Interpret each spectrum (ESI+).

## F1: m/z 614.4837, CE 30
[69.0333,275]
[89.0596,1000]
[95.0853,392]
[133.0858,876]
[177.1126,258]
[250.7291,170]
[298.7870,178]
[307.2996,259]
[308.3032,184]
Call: Ion C31H68NO10+, likely [M+NH4]+ of C31H64O10; structure open. Estimated probability 0.74. Observed at 15.9 min.
Ranked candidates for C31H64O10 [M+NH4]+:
- CCCCCCCCCCCCCOCCOCCOCCOCCOCCOCCOCCOCCOCCO, p=0.20
- none of these, p=0.80
Assigned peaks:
- 69.0333 C4H5O+
- 89.0596 C4H9O2+
- 95.0853 C7H11+
- 133.0858 C6H13O3+
- 177.1126 C8H17O4+
- 307.2996 C21H39O+

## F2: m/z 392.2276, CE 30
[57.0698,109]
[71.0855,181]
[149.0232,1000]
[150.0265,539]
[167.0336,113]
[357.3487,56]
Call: Ion formula probably C18H34NO8+. The call may need more than this one scan. Estimated probability 0.73. The spectrum may be mixed. Observed at 15.9 min.
Assigned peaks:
- 57.0698 C4H9+
- 71.0855 C5H11+
- 149.0232 C8H5O3+
- 167.0336 C8H7O4+

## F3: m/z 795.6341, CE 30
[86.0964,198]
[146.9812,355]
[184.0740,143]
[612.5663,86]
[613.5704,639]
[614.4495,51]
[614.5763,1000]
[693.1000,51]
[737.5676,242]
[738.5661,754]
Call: Ion C44H89N2NaO6P+, likely [M+Na]+ of C44H89N2O6P; structure open. Estimated probability 0.73. Observed at 15.9 min.
Assigned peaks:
- 86.0964 C5H12N+
- 146.9812 C2H5NaO4P+
- 612.5663 C39H75NNaO2+
- 614.4495 C32H66NNaO6P+

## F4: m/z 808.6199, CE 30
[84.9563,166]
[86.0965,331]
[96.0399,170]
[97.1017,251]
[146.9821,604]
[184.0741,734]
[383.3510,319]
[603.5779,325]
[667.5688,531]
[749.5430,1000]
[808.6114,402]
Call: Ion formula probably C45H88NNaO7P+. Estimated probability 0.55. Observed at 15.9 min.
Assigned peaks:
- 86.0965 C5H12N+
- 97.1017 C7H13+
- 146.9821 C2H5NaO4P+
- 383.3510 C24H47O3+
- 749.5430 C42H79NaO7P+ (C3H9N lost)
- 808.6114 C45H88NNaO7P+ (precursor)

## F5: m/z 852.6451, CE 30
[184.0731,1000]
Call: Ion formula probably C49H91NO8P+. Observed at 16.0 min.
Assigned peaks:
- 184.0731 C5H15NO4P+

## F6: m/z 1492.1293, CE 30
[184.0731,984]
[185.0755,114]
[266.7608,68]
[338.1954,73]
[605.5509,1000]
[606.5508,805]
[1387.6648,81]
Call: Ion formula probably C82H161N2O16P2+. This ion alone may not settle the call. Much of the strong signal is not assigned to this ion. Observed at 15.9 min.

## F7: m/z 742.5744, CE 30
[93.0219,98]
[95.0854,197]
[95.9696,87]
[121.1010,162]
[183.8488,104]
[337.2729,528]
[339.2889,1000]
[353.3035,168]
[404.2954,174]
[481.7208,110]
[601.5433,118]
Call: Ion formula probably C42H81NO7P+. Observed at 15.9 min.
Assigned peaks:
- 95.0854 C7H11+
- 121.1010 C9H13+
- 337.2729 C21H37O3+
- 339.2889 C21H39O3+
- 353.3035 C22H41O3+
- 601.5433 C39H71NO3+•

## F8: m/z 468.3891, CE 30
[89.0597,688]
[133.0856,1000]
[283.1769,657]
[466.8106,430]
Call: Tentatively Hexaethylene glycol monododecyl ether, CCCCCCCCCCCCOCCOCCOCCOCCOCCOCCO or a related isomer (C24H50O7, [M+NH4]+). Estimated probability 0.51. Observed at 16.0 min.
Ranked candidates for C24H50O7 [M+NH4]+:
- Hexaethylene glycol monododecyl ether, CCCCCCCCCCCCOCCOCCOCCOCCOCCOCCO, p=0.40
- none of these, p=0.60

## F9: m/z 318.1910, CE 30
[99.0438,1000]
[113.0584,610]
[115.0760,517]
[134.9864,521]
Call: Ion formula probably C15H28NO6+. Estimated probability 0.52. Observed at 15.9 min.
Assigned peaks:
- 99.0438 C5H7O2+
- 115.0760 C6H11O2+

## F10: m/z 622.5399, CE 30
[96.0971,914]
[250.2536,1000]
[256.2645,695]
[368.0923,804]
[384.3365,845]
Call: Ion formula probably C38H72NO5+. Much of the strong signal is not assigned to this ion. Observed at 16.0 min.

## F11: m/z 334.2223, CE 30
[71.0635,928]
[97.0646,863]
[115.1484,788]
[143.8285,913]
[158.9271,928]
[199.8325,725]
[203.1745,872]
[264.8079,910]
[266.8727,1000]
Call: Ion formula probably C16H32NO6+. This scan alone may not settle the call. Much of the strong signal is not assigned to this ion. The spectrum may be mixed. Observed at 15.9 min.

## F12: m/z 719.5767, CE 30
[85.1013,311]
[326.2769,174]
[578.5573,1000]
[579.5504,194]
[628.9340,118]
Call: Ion formula probably C40H81NO7P+. What was isolated is the M+1 isotope of that ion. Observed at 15.9 min.

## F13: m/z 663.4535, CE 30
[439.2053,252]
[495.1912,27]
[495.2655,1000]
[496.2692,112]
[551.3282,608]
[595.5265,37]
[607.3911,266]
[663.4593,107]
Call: [M+H]+ of C42H63O4P, probably Tris(2,4-di-tert-butylphenyl)phosphate, CC(C)(C)c1ccc(OP(=O)(Oc2ccc(C(C)(C)C)cc2C(C)(C)C)Oc2ccc(C(C)(C)C)cc2C(C)(C)C)c(C(C)(C)C)c1. Likely class: Organic phosphoric acids and derivatives. Estimated probability 0.82. Observed at 15.9 min.
Ranked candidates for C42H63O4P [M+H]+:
- Tris(2,4-di-tert-butylphenyl)phosphate, CC(C)(C)c1ccc(OP(=O)(Oc2ccc(C(C)(C)C)cc2C(C)(C)C)Oc2ccc(C(C)(C)C)cc2C(C)(C)C)c(C(C)(C)C)c1, p=0.82
- none of these, p=0.18
Assigned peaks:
- 495.2655 C30H40O4P+
- 551.3282 C34H48O4P+
- 607.3911 C38H56O4P+ (C4H8 lost)
- 663.4593 C42H64O4P+ (precursor)

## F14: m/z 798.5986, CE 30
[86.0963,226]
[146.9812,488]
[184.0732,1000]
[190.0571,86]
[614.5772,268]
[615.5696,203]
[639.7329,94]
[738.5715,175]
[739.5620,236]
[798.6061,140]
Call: Ion C45H85NO8P+, likely [M+H]+ of C45H84NO8P; structure open. Likely class: Glycerophospholipids. This scan alone may not settle the call. Estimated probability 0.93. Observed at 15.9 min.
Assigned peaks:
- 86.0963 C5H12N+
- 184.0732 C5H15NO4P+
- 615.5696 C41H75O3+
- 739.5620 C43H80O7P+ (C2H5NO lost)
- 798.6061 C45H85NO8P+ (precursor)

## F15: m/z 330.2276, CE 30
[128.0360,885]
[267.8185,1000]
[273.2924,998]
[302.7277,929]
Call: Ion formula probably C17H32NO5+. Much of the strong signal is not assigned to this ion. Observed at 15.9 min.

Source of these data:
Organism or sample type: Caenorhabditis elegans
Acquired on: Thermo Orbitrap ID-X Tribrid
Time: day 1 adult
Genotype: wild type
Method: positive mode lipidomics, C18
Medium: NGM plates with OP50, 51 mM NaCl
Material: whole worms (day 1 adults)
Sample: sample source: C.Elegans tissue
Dataset: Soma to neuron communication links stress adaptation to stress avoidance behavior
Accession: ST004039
